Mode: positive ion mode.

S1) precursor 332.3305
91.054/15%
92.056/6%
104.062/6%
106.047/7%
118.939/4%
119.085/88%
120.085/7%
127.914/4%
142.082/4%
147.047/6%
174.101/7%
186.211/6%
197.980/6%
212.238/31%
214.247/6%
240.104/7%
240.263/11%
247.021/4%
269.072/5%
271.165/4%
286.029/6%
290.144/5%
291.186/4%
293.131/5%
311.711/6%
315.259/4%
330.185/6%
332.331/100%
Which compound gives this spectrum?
Tentative composition C23H42N+. Estimated probability 0.74. It comes off at 368 s.
Assigned peaks: 91.054: C7H7+; 119.085: C9H11+; 212.238: C14H30N+; 332.331: precursor

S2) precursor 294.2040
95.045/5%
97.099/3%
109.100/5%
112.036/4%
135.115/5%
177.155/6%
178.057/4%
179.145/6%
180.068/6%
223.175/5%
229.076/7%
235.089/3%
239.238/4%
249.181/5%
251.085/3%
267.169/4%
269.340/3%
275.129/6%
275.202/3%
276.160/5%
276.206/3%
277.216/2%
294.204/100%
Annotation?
The ion is C15H29NNaO3+. This ion alone may not settle the call. It comes off at 351 s.

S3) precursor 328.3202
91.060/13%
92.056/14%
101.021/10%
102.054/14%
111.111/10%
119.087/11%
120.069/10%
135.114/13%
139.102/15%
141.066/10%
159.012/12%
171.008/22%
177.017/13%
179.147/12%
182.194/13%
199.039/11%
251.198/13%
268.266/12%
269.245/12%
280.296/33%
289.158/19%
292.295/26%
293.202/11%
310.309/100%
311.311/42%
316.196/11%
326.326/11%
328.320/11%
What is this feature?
Tentative composition C20H42NO2+. Much of the strong signal is not assigned to this ion. It comes off at 365 s.

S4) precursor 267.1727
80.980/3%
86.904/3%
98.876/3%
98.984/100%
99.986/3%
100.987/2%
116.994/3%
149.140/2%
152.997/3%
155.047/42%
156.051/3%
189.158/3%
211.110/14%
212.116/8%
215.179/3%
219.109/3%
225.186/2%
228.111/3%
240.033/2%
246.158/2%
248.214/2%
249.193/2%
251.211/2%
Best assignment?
Tentative composition C12H28O4P+. This scan alone may not settle the call. Estimated probability 0.75. It comes off at 350 s.
Possible structures for C12H27O4P [M+H]+ (probability): Tributyl phosphate, CCCCOP(=O)(OCCCC)OCCCC, p=0.35; Triisobutyl phosphate, CC(C)COP(=O)(OCC(C)C)OCC(C)C, p=0.04; something else, p=0.61
Assigned peaks: 98.984: H4O4P+; 155.047: C4H12O4P+; 211.110: C8H20O4P+

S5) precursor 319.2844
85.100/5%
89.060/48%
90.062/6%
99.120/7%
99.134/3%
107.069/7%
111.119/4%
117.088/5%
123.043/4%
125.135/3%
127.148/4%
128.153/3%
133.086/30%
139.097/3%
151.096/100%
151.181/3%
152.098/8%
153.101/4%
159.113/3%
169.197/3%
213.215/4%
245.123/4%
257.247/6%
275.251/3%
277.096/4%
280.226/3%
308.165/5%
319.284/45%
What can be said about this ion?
[M+H]+ of C18H38O4; a weak lead is Triethylene Glycol Monododecyl Ether, CCCCCCCCCCCCOCCOCCOCCO or something close to it. Likely class: Organooxygen compounds. Estimated probability 0.52. It comes off at 405 s.
Possible structures for C18H38O4 [M+H]+ (probability): Triethylene Glycol Monododecyl Ether, CCCCCCCCCCCCOCCOCCOCCO, p=0.52; something else, p=0.48
Assigned peaks: 85.100: C6H13+; 107.069: C4H11O3+; 127.148: C9H19+; 151.096: C6H15O4+; 257.247: C16H33O2+; 319.284: precursor

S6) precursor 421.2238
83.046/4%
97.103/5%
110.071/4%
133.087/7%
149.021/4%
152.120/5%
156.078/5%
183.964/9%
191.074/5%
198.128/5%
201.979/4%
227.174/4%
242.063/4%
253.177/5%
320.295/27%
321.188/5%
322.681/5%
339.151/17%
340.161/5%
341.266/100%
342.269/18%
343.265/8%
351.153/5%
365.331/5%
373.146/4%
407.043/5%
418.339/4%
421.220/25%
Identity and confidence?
C18H38NaO7S+; most likely C18H38O7S as [M+Na]+. No structure assigned. Likely class: Organic sulfuric acids and derivatives. This scan alone may not settle the call. Estimated probability 0.87. It comes off at 348 s.
Possible structures for C18H38O7S [M+Na]+ (probability): 2-[2-(2-dodecoxyethoxy)ethoxy]ethyl hydrogen sulfate, CCCCCCCCCCCCOCCOCCOCCOS(=O)(=O)O, p=0.37; something else, p=0.63
Assigned peaks: 83.046: C3H8NaO+; 133.087: C6H13O3+; 191.074: C8H15O3S+; 341.266: C18H38NaO4+; 421.220: precursor

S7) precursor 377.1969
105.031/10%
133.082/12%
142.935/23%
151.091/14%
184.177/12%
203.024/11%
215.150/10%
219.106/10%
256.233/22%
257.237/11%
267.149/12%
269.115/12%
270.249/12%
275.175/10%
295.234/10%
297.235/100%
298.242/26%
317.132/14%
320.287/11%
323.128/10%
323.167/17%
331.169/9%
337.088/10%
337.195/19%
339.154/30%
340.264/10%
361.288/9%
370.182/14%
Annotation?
Tentative composition C16H34NaO6S+. This scan alone may not settle the call. Much of the strong signal is not assigned to this ion. It comes off at 347 s.

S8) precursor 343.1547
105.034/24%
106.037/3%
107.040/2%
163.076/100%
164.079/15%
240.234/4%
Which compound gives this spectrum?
[M+H]+ of C20H22O5; best candidate, uncertain: Di(propylene glycol) dibenzoate, CC(COCC(C)OC(=O)c1ccccc1)OC(=O)c1ccccc1. Likely class: Benzene and substituted derivatives. Estimated probability 0.61. It comes off at 374 s.
Possible structures for C20H22O5 [M+H]+ (probability): Di(propylene glycol) dibenzoate, CC(COCC(C)OC(=O)c1ccccc1)OC(=O)c1ccccc1, p=0.61; 2-(2-benzoyloxypropoxy)propyl benzoate, CC(COC(=O)c1ccccc1)OCC(C)OC(=O)c1ccccc1, p=0.11; 3-(3-benzoyloxypropoxy)propyl benzoate, O=C(OCCCOCCCOC(=O)c1ccccc1)c1ccccc1, p=0.10; 2-(1-benzoyloxypropan-2-yloxy)propyl benzoate, CC(COC(=O)c1ccccc1)OC(C)COC(=O)c1ccccc1, p=0.09; something else, p=0.09
Assigned peaks: 105.034: C7H5O+; 163.076: C10H11O2+

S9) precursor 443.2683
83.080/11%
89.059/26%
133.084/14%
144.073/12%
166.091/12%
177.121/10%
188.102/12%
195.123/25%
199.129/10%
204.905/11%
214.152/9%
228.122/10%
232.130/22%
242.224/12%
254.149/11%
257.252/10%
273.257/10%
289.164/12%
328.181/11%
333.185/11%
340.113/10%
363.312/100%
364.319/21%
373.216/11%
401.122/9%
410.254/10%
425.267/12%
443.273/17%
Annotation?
[M+H]+ of C20H42O8S; a weak lead is CCCCCCCCCCCCOCCOCCOCCOCCOS(=O)(=O)O or something close to it. This scan alone may not settle the call. Estimated probability 0.54. It comes off at 350 s.
Possible structures for C20H42O8S [M+H]+ (probability): CCCCCCCCCCCCOCCOCCOCCOCCOS(=O)(=O)O, p=0.54; something else, p=0.46
Assigned peaks: 89.059: C4H9O2+; 133.084: C6H13O3+; 195.123: C8H19O5+; 363.312: C20H43O5+

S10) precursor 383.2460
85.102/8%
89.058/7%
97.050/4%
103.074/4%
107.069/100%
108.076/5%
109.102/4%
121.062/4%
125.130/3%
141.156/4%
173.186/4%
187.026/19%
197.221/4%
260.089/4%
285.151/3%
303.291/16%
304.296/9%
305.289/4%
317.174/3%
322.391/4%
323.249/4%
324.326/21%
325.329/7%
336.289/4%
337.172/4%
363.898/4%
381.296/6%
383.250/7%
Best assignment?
[M+H]+ of C18H38O6S; a weak lead is 2-(2-tetradecoxyethoxy)ethyl hydrogen sulfate, CCCCCCCCCCCCCCOCCOCCOS(=O)(=O)O or something close to it. Likely class: Organic sulfuric acids and derivatives. Estimated probability 0.60. It comes off at 397 s.
Possible structures for C18H38O6S [M+H]+ (probability): 2-(2-tetradecoxyethoxy)ethyl hydrogen sulfate, CCCCCCCCCCCCCCOCCOCCOS(=O)(=O)O, p=0.60; something else, p=0.40
Assigned peaks: 85.102: C6H13+; 89.058: C4H9O2+; 107.069: C4H11O3+; 109.102: C8H13+; 187.026: C4H11O6S+; 303.291: C18H39O3+; 383.250: precursor

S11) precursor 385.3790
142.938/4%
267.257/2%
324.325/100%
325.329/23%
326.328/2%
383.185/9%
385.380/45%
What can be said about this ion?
Tentative composition C23H49N2O2+. Estimated probability 0.72. It comes off at 390 s.
Possible structures for C23H48N2O2 [M+H]+ (probability): N,N-dimethyl-3-(octadecanoylamino)propan-1-amine oxide, CCCCCCCCCCCCCCCCCC(=O)NCCC[N+](C)(C)[O-], p=0.49; something else, p=0.51
Assigned peaks: 324.325: C21H42NO+; 385.380: precursor

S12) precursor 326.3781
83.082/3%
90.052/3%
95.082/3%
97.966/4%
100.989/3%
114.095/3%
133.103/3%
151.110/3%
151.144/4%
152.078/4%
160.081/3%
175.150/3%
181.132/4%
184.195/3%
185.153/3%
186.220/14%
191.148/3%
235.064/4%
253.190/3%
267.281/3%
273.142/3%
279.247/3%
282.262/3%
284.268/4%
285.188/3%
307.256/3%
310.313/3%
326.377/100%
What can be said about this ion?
Tentative composition C22H48N+. It comes off at 401 s.

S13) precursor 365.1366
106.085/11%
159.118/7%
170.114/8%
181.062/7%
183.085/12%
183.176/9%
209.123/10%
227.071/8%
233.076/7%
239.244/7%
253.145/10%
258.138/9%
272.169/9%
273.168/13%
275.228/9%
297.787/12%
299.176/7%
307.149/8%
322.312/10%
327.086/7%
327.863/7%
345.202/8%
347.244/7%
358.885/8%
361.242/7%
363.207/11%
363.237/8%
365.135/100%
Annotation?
Tentative composition C20H22NaO5+. This ion alone may not settle the call. It comes off at 366 s.

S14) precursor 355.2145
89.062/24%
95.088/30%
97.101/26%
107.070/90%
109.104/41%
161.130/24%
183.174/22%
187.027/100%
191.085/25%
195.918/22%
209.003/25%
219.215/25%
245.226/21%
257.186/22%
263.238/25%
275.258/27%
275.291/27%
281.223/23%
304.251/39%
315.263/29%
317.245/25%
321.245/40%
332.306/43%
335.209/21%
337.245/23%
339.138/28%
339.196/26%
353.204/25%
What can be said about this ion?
[M+H]+ of C16H34O6S; a weak lead is 2-(2-dodecoxyethoxy)ethyl hydrogen sulfate, CCCCCCCCCCCCOCCOCCOS(=O)(=O)O or something close to it. Much of the strong signal is not assigned to this ion. It comes off at 347 s.

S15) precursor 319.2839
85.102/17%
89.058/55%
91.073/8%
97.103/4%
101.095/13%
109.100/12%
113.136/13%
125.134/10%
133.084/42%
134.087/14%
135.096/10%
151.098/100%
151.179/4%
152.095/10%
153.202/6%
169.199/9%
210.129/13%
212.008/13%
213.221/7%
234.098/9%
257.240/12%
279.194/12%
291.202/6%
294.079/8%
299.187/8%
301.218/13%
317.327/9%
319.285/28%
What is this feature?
[M+H]+ of C18H38O4; a weak lead is Triethylene Glycol Monododecyl Ether, CCCCCCCCCCCCOCCOCCOCCO or something close to it. This scan alone may not settle the call. Estimated probability 0.54. It comes off at 346 s.
Possible structures for C18H38O4 [M+H]+ (probability): Triethylene Glycol Monododecyl Ether, CCCCCCCCCCCCOCCOCCOCCO, p=0.18; 2-[2-[2-(4-methylundecoxy)ethoxy]ethoxy]ethanol, CCCCCCCC(C)CCCOCCOCCOCCO, p=0.03; something else, p=0.79
Assigned peaks: 85.102: C6H13+; 101.095: C6H13O+; 109.100: C8H13+; 125.134: C9H17+; 151.098: C6H15O4+; 213.221: C14H29O+; 319.285: precursor

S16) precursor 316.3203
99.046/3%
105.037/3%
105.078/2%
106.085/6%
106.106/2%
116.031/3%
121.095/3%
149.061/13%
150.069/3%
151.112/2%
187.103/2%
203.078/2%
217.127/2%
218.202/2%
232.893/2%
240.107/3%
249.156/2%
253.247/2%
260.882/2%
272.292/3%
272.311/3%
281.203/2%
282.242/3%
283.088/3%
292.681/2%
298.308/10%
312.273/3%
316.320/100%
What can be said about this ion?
Tentative composition C19H42NO2+. It comes off at 342 s.

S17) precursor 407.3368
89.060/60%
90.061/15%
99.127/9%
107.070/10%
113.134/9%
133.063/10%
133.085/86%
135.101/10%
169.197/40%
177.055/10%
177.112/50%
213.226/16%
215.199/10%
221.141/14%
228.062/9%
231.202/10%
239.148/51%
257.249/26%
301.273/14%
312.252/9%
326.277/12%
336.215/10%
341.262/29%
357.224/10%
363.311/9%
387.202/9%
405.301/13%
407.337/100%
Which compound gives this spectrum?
[M+H]+ of C22H46O6; a weak lead is Laureth-5, CCCCCCCCCCCCOCCOCCOCCOCCOCCO or something close to it. Likely class: Organooxygen compounds. Estimated probability 0.58. It comes off at 405 s.
Possible structures for C22H46O6 [M+H]+ (probability): Laureth-5, CCCCCCCCCCCCOCCOCCOCCOCCOCCO, p=0.42; CCCC(C)CCCCCCCOCCOCCOCCOCCOCCO, p=0.04; CCCCCCCC(C)CCCOCCOCCOCCOCCOCCO, p=0.04; CC(C)CCCCCCCCCOCCOCCOCCOCCOCCO, p=0.03; CCCCCCC(C)CCCCOCCOCCOCCOCCOCCO, p=0.03; something else, p=0.44
Assigned peaks: 107.070: C4H11O3+; 113.134: C8H17+; 133.063: C9H9O+; 135.101: C6H15O3+; 169.197: C12H25+; 215.199: C13H27O2+; 239.148: C10H23O6+; 257.249: C16H33O2+; 301.273: C18H37O3+; 363.311: C20H43O5+; 407.337: precursor

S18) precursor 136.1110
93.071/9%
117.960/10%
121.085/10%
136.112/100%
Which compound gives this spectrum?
Tentative composition C9H14N+. It comes off at 330 s.

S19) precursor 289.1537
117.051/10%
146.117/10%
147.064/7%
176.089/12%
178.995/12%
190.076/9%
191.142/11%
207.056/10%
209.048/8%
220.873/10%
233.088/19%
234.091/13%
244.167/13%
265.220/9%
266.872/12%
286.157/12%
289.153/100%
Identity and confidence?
Tentative composition C12H27NaO4P+. This scan alone may not settle the call. It comes off at 354 s.

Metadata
Sample origin: Homo sapiens
Acquired on: maXis
Material: hand skin swab
Method: maXis Impact, ESI positive
Extract: ethanol-water (1:1)
Time: 4 months after first collection (Time2)
Project: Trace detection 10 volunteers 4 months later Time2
